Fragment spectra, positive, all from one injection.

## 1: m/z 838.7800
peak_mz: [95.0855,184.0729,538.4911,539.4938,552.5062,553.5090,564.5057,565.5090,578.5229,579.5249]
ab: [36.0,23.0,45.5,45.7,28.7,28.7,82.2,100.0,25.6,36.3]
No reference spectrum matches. No formula scored well. By mass alone: 95.0855 C7H11+. Retention 68.4 min.

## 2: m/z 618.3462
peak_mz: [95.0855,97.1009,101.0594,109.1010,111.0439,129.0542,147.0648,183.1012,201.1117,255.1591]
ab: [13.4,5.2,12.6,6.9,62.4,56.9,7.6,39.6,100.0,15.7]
Likely (AA-BD)3 cyclic, O=C1CCCCC(=O)OCCCCOC(=O)CCCCC(=O)OCCCCOC(=O)CCCCC(=O)OCCCCO1 or a close isomer (C30H48O12, [M+NH4]+). Likely class: Carboxylic acids and derivatives. Estimated probability 0.89. Retention 69.1 min.
Fragment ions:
m/z 255.1591 C14H23O4+
m/z 201.1117 C10H17O4+
m/z 183.1012 C10H15O3+
m/z 147.0648 C6H11O4+
m/z 129.0542 C6H9O3+
m/z 111.0439 C6H7O2+
m/z 109.1010 C8H13+
m/z 101.0594 C5H9O2+
m/z 97.1009 C7H13+
m/z 95.0855 C7H11+
Chance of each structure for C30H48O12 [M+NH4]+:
39% (AA-BD)3 cyclic, O=C1CCCCC(=O)OCCCCOC(=O)CCCCC(=O)OCCCCOC(=O)CCCCC(=O)OCCCCO1
61% not listed

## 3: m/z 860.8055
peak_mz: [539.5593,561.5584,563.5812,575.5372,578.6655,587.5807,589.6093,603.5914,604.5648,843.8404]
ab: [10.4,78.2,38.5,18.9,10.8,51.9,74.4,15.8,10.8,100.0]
Tentative composition C55H106NO5+. This scan alone may not settle the call. Retention 69.7 min.

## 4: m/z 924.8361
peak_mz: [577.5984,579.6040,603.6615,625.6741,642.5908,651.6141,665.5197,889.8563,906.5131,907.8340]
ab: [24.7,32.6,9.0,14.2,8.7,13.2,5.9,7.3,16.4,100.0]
Tentative composition C60H110NO5+. Estimated probability 0.64. Retention 70.1 min.
Fragment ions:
m/z 907.8340 C60H109NO4+•
m/z 579.6040 C39H79O2+
Chance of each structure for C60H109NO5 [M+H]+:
5% CCCCCCC=CCC=CCCCCCCCCCC(=O)OCCCCCC=CCC=CCCCCCCCCCC(=O)NC(CO)C(O)C=CCCCCCCCCCCCCCC
5% CCCCCC=CCC=CCCCCCCCCCCCC(=O)OCCCCCC=CCC=CCCCCCCCCCC(=O)NC(CO)C(O)C=CCCCCCCCCCCCCC
4% CCCCCC=CCC=CCCCCCCCC(=O)OCCCCCCCCCCCC=CCC=CCCCCCCCCCC(=O)NC(CO)C(O)C=CCCCCCCCCCCC
4% CCCCCCC=CCC=CCCCCCCCC(=O)OCCCCCCCCCCCC=CCC=CCCCCCCCCCC(=O)NC(CO)C(O)C=CCCCCCCCCCC
4% CCCCCC=CCC=CCCCCCCCCCC(=O)OCCCCCCCCCCCC=CCC=CCCCCCCCCCC(=O)NC(CO)C(O)C=CCCCCCCCCC
78% not listed

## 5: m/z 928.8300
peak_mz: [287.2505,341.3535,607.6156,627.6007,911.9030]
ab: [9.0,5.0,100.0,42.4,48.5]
Tentative composition C59H110NO6+. Retention 70.5 min.
Fragment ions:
m/z 607.6156 C44H79+

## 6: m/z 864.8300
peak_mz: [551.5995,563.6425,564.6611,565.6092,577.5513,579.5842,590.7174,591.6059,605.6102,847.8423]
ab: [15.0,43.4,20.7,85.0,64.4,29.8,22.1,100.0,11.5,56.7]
Tentative composition C55H108NO5+. The selected precursor is its M+2 isotope peak. Retention 70.8 min.

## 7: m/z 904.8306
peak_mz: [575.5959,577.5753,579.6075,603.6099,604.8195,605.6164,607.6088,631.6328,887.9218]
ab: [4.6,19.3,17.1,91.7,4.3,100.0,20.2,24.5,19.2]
Tentative composition C57H110NO6+. This scan alone may not settle the call. Retention 71.0 min.

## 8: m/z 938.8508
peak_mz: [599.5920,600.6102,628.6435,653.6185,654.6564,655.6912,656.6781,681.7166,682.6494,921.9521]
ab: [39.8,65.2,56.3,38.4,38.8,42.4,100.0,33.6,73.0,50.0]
Tentative composition C61H112NO5+. This ion alone may not settle the call. Retention 71.2 min.

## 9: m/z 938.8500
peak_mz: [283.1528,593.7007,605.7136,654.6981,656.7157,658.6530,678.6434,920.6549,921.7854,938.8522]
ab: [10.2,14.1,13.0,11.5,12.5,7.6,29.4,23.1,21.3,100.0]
Tentative composition C59H113NNaO5+. This ion alone may not settle the call. Retention 72.3 min.

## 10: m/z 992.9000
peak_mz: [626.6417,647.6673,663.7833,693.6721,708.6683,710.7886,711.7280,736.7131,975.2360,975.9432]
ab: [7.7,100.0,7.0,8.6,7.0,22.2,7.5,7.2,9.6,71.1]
Tentative composition C65H118NO5+. Retention 72.8 min.
Fragment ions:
m/z 693.6721 C45H89O4+
m/z 647.6673 C44H87O2+
m/z 626.6417 C40H84NO3+

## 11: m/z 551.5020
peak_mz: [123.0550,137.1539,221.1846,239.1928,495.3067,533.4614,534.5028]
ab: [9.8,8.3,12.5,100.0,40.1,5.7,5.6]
The ion is C35H67O4+. This scan alone may not settle the call. Retention 73.3 min.

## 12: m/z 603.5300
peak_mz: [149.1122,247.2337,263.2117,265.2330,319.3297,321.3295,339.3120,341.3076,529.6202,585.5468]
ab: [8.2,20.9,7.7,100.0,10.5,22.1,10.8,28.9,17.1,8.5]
The ion is C39H71O4+. This scan alone may not settle the call. Some main peaks are unassigned, so the spectrum may be mixed. Retention 73.4 min.

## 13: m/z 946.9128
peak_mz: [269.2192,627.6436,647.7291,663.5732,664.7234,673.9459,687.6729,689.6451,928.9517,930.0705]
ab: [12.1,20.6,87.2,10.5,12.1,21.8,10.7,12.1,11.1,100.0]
Tentative composition C61H120NO5+. This scan alone may not settle the call. Retention 74.3 min.

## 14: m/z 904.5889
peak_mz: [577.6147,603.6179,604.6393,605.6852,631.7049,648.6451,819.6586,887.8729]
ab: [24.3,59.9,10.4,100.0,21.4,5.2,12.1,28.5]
Tentative composition C47H87NO13P+. Retention 76.3 min.

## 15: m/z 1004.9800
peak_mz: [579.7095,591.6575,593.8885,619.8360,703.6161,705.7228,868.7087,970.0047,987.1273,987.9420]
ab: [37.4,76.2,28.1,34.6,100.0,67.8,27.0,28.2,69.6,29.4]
Tentative composition C65H128NO5+. The selected precursor is its M+2 isotope peak. Retention 76.4 min.

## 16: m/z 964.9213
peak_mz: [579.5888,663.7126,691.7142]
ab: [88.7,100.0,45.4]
Tentative composition C61H122NO6+. This scan alone may not settle the call. Retention 77.1 min.

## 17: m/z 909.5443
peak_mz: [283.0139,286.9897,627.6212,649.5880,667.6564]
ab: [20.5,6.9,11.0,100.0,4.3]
Probably PI 38:4, C47H83O13P, as [M+Na]+. Estimated probability 0.80. Retention 77.2 min.

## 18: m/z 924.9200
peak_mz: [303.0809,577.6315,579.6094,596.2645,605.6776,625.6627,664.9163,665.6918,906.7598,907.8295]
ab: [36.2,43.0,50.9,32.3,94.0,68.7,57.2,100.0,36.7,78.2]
Tentative composition C59H120NO5+. The selected precursor is its M+2 isotope peak. Retention 77.3 min.

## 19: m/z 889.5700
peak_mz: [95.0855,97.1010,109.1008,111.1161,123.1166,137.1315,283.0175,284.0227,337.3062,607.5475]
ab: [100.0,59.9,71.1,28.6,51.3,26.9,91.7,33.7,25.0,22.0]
Tentatively the lipid PI 38:4 (C47H83O13P, [M+H]+). The selected precursor is its M+2 isotope peak. Estimated probability 0.50. Retention 77.8 min.

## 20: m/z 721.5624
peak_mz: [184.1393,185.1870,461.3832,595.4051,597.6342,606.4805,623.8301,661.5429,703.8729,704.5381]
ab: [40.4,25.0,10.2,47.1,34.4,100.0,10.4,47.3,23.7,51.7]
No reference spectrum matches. No formula scored well. Mass differences fit NH3 to 704.5381, C2H4O2 to 661.5429. Retention 78.1 min.

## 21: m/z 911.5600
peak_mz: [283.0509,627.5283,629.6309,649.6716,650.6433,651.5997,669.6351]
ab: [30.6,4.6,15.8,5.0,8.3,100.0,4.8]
Probably PI 38:3, C47H85O13P, as [M+Na]+. This scan alone may not settle the call. Estimated probability 0.90. Retention 78.4 min.

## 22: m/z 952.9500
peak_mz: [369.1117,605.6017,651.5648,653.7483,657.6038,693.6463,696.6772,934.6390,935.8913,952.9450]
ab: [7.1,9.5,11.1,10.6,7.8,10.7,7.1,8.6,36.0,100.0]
Tentative composition C61H124NO5+. The selected precursor is its M+2 isotope peak. Retention 79.1 min.

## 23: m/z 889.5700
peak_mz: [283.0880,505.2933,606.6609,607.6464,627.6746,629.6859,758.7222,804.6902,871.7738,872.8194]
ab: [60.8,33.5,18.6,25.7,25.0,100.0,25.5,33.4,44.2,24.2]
Tentative composition C45H85NaO13P+. The selected precursor is its M+2 isotope peak. Retention 79.3 min.

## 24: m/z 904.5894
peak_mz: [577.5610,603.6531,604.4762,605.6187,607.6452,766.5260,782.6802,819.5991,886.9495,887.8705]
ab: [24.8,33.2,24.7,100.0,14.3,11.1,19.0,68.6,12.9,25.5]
Tentative composition C47H87NO13P+. This scan alone may not settle the call. Retention 79.4 min.

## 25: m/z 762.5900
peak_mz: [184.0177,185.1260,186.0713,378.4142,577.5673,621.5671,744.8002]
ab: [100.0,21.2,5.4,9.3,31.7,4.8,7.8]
Tentative composition C44H81N3O5P+. This ion alone may not settle the call. Estimated probability 0.51. Retention 80.2 min.

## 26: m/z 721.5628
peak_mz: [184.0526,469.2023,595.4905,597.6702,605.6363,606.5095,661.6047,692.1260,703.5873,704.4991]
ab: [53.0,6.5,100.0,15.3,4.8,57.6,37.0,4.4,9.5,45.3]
Tentative composition C42H78N2O5P+. This scan alone may not settle the call. Retention 80.3 min.

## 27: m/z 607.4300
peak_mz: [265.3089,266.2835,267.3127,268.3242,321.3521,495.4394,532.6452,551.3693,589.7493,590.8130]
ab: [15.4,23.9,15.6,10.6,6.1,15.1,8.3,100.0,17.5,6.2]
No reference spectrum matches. Candidate ion formulas, none certain: C34H59N2O7+ (score 0.10, explains 38%). Mass differences fit C4H8 to 551.3693. Retention 80.5 min.

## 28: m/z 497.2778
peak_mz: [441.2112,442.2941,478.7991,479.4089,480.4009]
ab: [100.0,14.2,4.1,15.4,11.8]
The ion is C28H43NaO4P+. This ion alone may not settle the call. Some main peaks are unassigned, so the spectrum may be mixed. Retention 80.7 min.

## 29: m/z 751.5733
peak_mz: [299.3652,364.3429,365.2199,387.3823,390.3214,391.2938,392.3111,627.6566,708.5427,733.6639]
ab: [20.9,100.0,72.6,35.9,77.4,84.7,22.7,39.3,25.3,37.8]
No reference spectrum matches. Candidate ion formulas, none certain: C45H75N4O5+ (score 0.10, explains 70%). Retention 80.8 min.

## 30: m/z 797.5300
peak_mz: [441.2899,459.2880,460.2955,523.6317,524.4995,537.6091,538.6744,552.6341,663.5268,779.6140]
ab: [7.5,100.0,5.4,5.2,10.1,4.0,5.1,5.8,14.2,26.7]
Tentative composition C42H79NaO10P+. Retention 81.1 min.
Fragment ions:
m/z 459.2880 C24H44O6P+

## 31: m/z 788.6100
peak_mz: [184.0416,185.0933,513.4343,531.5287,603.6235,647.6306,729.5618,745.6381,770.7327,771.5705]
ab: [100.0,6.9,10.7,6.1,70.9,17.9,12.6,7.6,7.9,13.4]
Tentative composition C44H87NO8P+. This scan alone may not settle the call. Retention 82.1 min.

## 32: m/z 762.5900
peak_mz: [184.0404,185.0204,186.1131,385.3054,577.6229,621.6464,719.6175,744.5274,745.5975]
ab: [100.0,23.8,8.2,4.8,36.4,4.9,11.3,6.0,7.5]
Tentative composition C44H81N3O5P+. This ion alone may not settle the call. Estimated probability 0.66. Retention 82.3 min.

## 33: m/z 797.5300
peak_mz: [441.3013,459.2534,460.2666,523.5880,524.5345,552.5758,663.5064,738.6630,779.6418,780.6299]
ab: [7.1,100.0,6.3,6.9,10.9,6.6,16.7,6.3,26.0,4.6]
Tentative composition C42H79NaO10P+. This scan alone may not settle the call. Retention 82.5 min.

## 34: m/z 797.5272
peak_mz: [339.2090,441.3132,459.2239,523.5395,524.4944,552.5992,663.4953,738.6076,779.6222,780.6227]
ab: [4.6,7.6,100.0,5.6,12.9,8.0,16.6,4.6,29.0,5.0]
Tentative composition C42H79NaO10P+. This scan alone may not settle the call. Retention 83.5 min.

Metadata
Source: Homo sapiens
Mass spectrometer: LTQ Orbitrap Velos
Preparation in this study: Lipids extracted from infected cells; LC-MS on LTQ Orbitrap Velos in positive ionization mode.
Sample: strain: 2B4; material: cells; method: lipidomics, positive ionization, LTQ Orbitrap Velos; treatment: icSARS-CoV infection; dose: MOI 5; time: 48 h post-infection
Dataset: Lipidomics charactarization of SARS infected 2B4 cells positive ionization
